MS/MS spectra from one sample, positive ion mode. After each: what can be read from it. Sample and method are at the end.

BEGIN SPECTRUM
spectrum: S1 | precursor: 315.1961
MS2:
> 315.1960:100 C20H27O3+ precursor
> 187.1121:46 C13H15O+ loss of C7H12O2
> 269.1903:22 C19H25O+ loss of CH2O2
> 187.0062:7
> 272.9872:6
> 254.9765:6
> 297.1851:5 C20H25O2+ loss of H2O
> 269.1536:5 C18H21O2+ loss of C2H6O
> 248.0236:5
> 147.0804:5 C10H11O+ loss of C10H16O2
> 251.8993:5
> 230.0520:4
> 127.0394:4 C6H7O3+ loss of C14H20
> 295.0965:4
END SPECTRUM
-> Likely formula C20H26O3 ([M+H]+, ion C20H27O3+). Estimated probability 0.88. Energy setting: 20.
Ranked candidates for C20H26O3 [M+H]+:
  CC(C)c1ccc2c(c1)C(=O)CC1C(C)(C(=O)O)CCCC21C, p=43%
  12-Oxograndiflorenic acid, C=C1CC23CCC4C(C)(C(=O)O)CCCC4(C)C2=CC(=O)C1C3, p=6%
  CCc1c(C)ccc2c1C(=O)CC1C(C)(C(=O)O)CCCC21C, p=6%
  something else, p=45%

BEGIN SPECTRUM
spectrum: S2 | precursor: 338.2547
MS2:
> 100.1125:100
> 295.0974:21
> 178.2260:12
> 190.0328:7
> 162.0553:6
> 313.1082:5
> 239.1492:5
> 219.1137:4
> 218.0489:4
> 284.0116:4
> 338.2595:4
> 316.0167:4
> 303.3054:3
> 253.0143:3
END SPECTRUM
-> Fragments with one fitting formula: 100.1125 C6H14N+. Formula candidates: C16H36NO6+, score 0.10. Energy setting: 20.

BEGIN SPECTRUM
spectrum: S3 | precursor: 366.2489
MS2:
> 172.1336:100 C9H18NO2+ loss of C8H18O5
> 154.1228:4
> 199.0216:2
END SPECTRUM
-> Tentative composition C17H36NO7+. Estimated probability 0.66. Energy setting: 20.

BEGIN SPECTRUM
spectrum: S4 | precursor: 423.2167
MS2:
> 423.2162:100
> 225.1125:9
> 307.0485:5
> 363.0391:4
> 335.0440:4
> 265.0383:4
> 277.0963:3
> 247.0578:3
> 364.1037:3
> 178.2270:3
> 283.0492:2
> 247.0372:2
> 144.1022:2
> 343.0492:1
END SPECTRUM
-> Fragments with one fitting formula: 144.1022 C7H14NO2+. Energy setting: 20.

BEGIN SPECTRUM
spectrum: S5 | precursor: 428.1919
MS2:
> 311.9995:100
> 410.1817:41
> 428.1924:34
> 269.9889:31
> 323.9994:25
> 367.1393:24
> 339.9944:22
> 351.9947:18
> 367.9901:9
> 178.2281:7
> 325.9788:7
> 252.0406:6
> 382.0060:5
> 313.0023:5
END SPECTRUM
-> Tentative composition C20H30NO9+. Much of the strong signal is not assigned to this ion. Energy setting: 20.

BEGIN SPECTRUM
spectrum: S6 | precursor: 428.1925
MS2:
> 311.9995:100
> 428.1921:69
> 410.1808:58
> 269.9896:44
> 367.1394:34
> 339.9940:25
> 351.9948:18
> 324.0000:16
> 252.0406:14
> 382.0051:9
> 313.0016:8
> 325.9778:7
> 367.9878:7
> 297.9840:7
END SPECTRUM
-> Tentative composition C20H30NO9+. Much of the strong signal is not assigned to this ion. Energy setting: 20.

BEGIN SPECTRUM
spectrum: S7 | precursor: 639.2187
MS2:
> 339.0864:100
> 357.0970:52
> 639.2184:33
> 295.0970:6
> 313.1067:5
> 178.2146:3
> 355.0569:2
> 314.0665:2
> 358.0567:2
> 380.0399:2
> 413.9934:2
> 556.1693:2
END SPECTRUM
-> Formula candidates: C32H35N2O12+, score 0.20. Energy setting: 20.

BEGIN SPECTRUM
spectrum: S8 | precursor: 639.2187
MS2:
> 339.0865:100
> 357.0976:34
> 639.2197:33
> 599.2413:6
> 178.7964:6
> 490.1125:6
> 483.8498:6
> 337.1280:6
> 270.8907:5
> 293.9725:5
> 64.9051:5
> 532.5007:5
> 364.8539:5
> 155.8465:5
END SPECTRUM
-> Formula candidates: C32H35N2O12+, score 0.09. Energy setting: 20.

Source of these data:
Species named by the depositors: Homo sapiens
Project: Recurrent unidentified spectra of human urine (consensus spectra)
